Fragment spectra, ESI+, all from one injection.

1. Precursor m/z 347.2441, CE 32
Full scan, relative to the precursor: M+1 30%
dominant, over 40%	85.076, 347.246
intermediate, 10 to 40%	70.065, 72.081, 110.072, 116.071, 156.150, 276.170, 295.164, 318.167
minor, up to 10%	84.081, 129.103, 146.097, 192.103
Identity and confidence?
Low-mass fragments fit 156.150 C8H18N3+, 146.097 C10H12N+, 129.103 C6H13N2O+, 116.071 C5H10NO2+, 110.072 C5H8N3+, 85.076 C4H9N2+, 84.081 C5H10N+, 72.081 C4H10N+, 70.065 C4H8N+. Possible markers: 110.072 (histidine immonium), 84.081 (lysine or pipecolate immonium), 70.065 (proline immonium). Ranked ion formulas (unconfirmed): C19H31N4O2+ 0.22. RT = 308 s

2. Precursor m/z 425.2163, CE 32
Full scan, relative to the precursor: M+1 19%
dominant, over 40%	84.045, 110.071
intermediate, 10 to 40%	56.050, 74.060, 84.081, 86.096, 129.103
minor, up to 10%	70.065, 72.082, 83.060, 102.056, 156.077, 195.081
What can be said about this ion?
Low-mass fragments fit 156.077 C6H10N3O2+, 129.103 C6H13N2O+, 110.071 C5H8N3+, 102.056 C4H8NO2+, 86.096 C5H12N+, 84.081 C5H10N+, 84.045 C4H6NO+, 83.060 C4H7N2+, 74.060 C3H8NO+, 70.065 C4H8N+. Possible markers: 110.071 (histidine immonium), 86.096 (leucine or isoleucine immonium), 84.081 (lysine or pipecolate immonium). RT = 310 s

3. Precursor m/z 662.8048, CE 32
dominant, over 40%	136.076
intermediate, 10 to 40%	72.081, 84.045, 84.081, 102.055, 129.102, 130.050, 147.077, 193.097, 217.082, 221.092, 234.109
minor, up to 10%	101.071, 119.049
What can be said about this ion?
Low-mass fragments fit 147.077 C5H11N2O3+, 136.076 C8H10NO+, 130.050 C5H8NO3+, 129.102 C6H13N2O+, 102.055 C4H8NO2+, 101.071 C4H9N2O+, 84.081 C5H10N+, 84.045 C4H6NO+, 72.081 C4H10N+. Possible markers: 136.076 (tyrosine immonium), 84.045 (glutamate or glutamine fragment). The spectrum may be mixed. RT = 311 s

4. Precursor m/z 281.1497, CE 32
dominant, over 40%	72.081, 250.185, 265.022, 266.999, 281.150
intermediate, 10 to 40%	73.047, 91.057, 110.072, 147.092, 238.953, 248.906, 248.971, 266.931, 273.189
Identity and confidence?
Low-mass fragments fit 147.092 C9H11N2+, 110.072 C5H8N3+, 72.081 C4H10N+. Possible markers: 110.072 (histidine immonium). The spectrum may be mixed. RT = 312 s

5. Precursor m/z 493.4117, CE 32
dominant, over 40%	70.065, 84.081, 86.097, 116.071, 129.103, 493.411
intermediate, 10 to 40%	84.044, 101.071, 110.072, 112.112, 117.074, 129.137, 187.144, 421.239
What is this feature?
Low-mass fragments fit 129.103 C6H13N2O+, 116.071 C5H10NO2+, 112.112 C7H14N+, 110.072 C5H8N3+, 101.071 C4H9N2O+, 86.097 C5H12N+, 84.081 C5H10N+, 84.044 C4H6NO+, 70.065 C4H8N+. Possible markers: 110.072 (histidine immonium), 86.097 (leucine or isoleucine immonium), 84.081 (lysine or pipecolate immonium). Ranked ion formulas (unconfirmed): C28H53N4O3+ 0.17. The spectrum may be mixed. RT = 313 s

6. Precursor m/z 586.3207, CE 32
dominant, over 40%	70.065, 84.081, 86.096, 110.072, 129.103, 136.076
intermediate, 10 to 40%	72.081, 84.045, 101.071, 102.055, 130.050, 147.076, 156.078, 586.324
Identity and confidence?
Ion formula C25H44N7O9+; adduct and structure open. This scan alone may not settle the call. Confidence 0.96. The spectrum may be mixed. RT = 313 s.
Peaks: 586.324 precursor; 156.078 C6H10N3O2+; 147.076 C5H11N2O3+; 136.076 C8H10NO+; 130.050 C5H8NO3+; 129.103 C6H13N2O+; 110.072 C5H8N3+; 102.055 C4H8NO2+; 101.071 C4H9N2O+; 86.096 C5H12N+; 84.081 C5H10N+; 84.045 C4H6NO+; 72.081 C4H10N+; 70.065 C4H8N+

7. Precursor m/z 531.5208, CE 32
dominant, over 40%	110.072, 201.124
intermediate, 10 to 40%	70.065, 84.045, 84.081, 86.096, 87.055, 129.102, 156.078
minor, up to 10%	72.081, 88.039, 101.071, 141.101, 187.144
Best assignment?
Low-mass fragments fit 129.102 C6H13N2O+, 110.072 C5H8N3+, 101.071 C4H9N2O+, 88.039 C3H6NO2+, 87.055 C3H7N2O+, 86.096 C5H12N+, 84.081 C5H10N+, 84.045 C4H6NO+, 72.081 C4H10N+, 70.065 C4H8N+. Possible markers: 110.072 (histidine immonium), 86.096 (leucine or isoleucine immonium), 84.081 (lysine or pipecolate immonium). The spectrum may be mixed. RT = 314 s

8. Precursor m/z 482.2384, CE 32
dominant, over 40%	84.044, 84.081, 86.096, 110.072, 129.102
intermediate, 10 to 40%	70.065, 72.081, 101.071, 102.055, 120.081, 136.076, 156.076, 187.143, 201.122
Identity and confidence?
Low-mass fragments fit 136.076 C8H10NO+, 129.102 C6H13N2O+, 120.081 C8H10N+, 110.072 C5H8N3+, 102.055 C4H8NO2+, 101.071 C4H9N2O+, 86.096 C5H12N+, 84.081 C5H10N+, 84.044 C4H6NO+, 72.081 C4H10N+, 70.065 C4H8N+. Possible markers: 120.081 (phenylalanine immonium), 110.072 (histidine immonium), 86.096 (leucine or isoleucine immonium). The spectrum may be mixed. RT = 314 s

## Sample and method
Sample origin: Homo sapiens
Acquired on: Thermo Q Exactive HF-X Orbitrap
Study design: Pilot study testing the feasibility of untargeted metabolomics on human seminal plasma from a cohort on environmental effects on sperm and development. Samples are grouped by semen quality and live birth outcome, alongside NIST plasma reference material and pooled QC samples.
Sample metadata: material: seminal plasma; clinical group: low semen quality; birth outcome: Live birth; chromatography: Reversed phase; Acquity UPLC HSS T3 C18 (100 x 2.1mm, 1.8um)
Dataset: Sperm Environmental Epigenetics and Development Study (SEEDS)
